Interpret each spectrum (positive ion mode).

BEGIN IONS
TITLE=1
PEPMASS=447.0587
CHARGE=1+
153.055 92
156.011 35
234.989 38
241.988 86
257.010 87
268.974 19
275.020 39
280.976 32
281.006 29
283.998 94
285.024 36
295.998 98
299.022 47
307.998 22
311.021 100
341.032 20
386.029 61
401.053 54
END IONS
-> Losses from the precursor: CH2O2 to 401.053. Fragments with one fitting formula: 153.055 C8H9O3+. Formula: undetermined. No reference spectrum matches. RT 118 s.

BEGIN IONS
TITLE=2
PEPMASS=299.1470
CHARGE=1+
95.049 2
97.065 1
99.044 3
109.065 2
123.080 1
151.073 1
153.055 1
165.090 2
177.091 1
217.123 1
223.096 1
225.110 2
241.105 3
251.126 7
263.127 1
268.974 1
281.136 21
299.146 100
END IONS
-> Ion C13H24NaO6+, likely [M+Na]+ of C13H24O6; structure open. Confidence 0.87. RT 119 s.
Fragment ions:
299.146 precursor
281.136 C13H22NaO5+ (loss of H2O)
251.126 C12H20NaO4+ (loss of CH4O2)
241.105 C10H18NaO5+ (loss of C3H6O)
225.110 C10H18NaO4+ (loss of C3H6O2)
177.091 C11H13O2+
153.055 C8H9O3+
151.073 C7H12NaO2+
123.080 C8H11O+
109.065 C7H9O+
99.044 C5H7O2+
97.065 C6H9O+
95.049 C6H7O+

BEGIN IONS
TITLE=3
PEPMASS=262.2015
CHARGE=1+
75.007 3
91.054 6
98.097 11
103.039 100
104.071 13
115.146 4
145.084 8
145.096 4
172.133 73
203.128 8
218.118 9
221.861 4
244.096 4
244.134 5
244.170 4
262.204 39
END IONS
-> Ion formula probably C13H28NO4+. Confidence 0.70. RT 121 s.
Fragment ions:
262.204 precursor
203.128 C10H19O4+ (loss of C3H9N)
172.133 C9H18NO2+ (loss of C4H10O2)
104.071 C4H10NO2+
103.039 C4H7O3+
98.097 C6H12N+
91.054 C7H7+
Chance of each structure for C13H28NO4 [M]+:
C[N+](C)(C)CC(O)CC(=O)OCCCCCCO (in silico) (0.13)
none of these (0.87)

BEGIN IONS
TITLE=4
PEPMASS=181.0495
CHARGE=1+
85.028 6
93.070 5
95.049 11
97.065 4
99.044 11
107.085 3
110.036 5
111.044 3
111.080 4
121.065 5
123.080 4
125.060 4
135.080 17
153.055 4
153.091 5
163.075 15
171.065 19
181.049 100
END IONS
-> The ion is C9H9O4+. RT 121 s.

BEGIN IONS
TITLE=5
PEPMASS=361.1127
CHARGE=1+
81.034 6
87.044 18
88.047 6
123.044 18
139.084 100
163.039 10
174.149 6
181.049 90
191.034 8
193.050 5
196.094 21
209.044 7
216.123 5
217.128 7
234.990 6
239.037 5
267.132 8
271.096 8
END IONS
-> Ion C15H21O10+, likely [M+H]+ of C15H20O10; structure open. Confidence 0.82. RT 122 s.
Fragment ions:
209.044 C10H9O5+
193.050 C10H9O4+
191.034 C10H7O4+
181.049 C9H9O4+
163.039 C9H7O3+
123.044 C7H7O2+
87.044 C4H7O2+
81.034 C5H5O+
Chance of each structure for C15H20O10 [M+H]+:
syringoylglucose, COc1cc(C(=O)C(=O)C(O)C(O)C(O)C(O)CO)cc(OC)c1O (0.30)
COc1cc(C(=O)OCC2OC(O)C(O)C(O)C2O)cc(OC)c1O (0.10)
COc1cc(C(=O)C2(O)OC(CO)C(O)C(O)C2O)cc(OC)c1O (0.04)
Benzoic acid + 1O, 2MeO, O-Hex, COc1cc(C(=O)OC2OC(CO)C(O)C(O)C2O)cc(OC)c1O (0.04)
COc1cc(C(=O)OC2C(O)OC(CO)C(O)C2O)cc(OC)c1O (0.04)
none of these (0.48)

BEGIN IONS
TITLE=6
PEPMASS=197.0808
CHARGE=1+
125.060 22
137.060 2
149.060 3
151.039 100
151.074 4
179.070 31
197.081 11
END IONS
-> [M+H]+ of C10H12O4; best candidate, uncertain: beta-Hydroxypropiovanillone, COc1cc(C(=O)CCO)ccc1O. Likely class: Organooxygen compounds. Confidence 0.59. RT 123 s.
Fragment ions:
197.081 precursor
179.070 C10H11O3+ (loss of H2O)
151.039 C8H7O3+ (loss of C2H6O)
125.060 C7H9O2+ (loss of C3H4O2)
Chance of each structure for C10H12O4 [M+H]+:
beta-Hydroxypropiovanillone, COc1cc(C(=O)CCO)ccc1O (0.59)
3-hydroxy-1-(3-hydroxy-4-methoxyphenyl)propan-1-one, COc1ccc(C(=O)CCO)cc1O (0.03)
none of these (0.38)

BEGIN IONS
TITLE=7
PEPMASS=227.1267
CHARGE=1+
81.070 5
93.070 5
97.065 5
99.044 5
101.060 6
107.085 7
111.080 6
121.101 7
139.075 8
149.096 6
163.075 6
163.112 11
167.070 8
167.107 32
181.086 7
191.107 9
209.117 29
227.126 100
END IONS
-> Losses from the precursor: H2O to 209.117, 2 H2O to 191.107, C2H6O to 181.086, C2H4O2 to 167.107. Fragments with one fitting formula: 163.112 C11H15O+, 149.096 C10H13O+, 121.101 C9H13+, 111.080 C7H11O+, 107.085 C8H11+, 101.060 C5H9O2+, 99.044 C5H7O2+, 97.065 C6H9O+, 93.070 C7H9+, 81.070 C6H9+. Formula: undetermined. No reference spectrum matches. RT 125 s.

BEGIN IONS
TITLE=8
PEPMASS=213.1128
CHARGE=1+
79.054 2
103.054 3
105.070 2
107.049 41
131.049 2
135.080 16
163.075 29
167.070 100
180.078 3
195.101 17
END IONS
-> [M+H]+ of C11H16O4; best candidate, uncertain: 4-(3-hydroxypropyl)-2,6-dimethoxyphenol, COc1cc(CCCO)cc(OC)c1O. Likely class: Phenols. Confidence 0.69. RT 126 s.
Fragment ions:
195.101 C11H15O3+ (loss of H2O)
167.070 C9H11O3+ (loss of C2H6O)
163.075 C10H11O2+ (loss of CH6O2)
135.080 C9H11O+ (loss of C2H6O3)
107.049 C7H7O+
Chance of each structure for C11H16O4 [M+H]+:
4-(3-hydroxypropyl)-2,6-dimethoxyphenol, COc1cc(CCCO)cc(OC)c1O (0.69)
none of these (0.31)

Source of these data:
Study organism: Homo sapiens
MS platform: Q Exactive
Preparation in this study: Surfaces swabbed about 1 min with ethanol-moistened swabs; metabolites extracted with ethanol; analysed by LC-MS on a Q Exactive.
Extract: ethanol
Material: surface swab
Setting: house
Title: Homechem LCMS data
Repository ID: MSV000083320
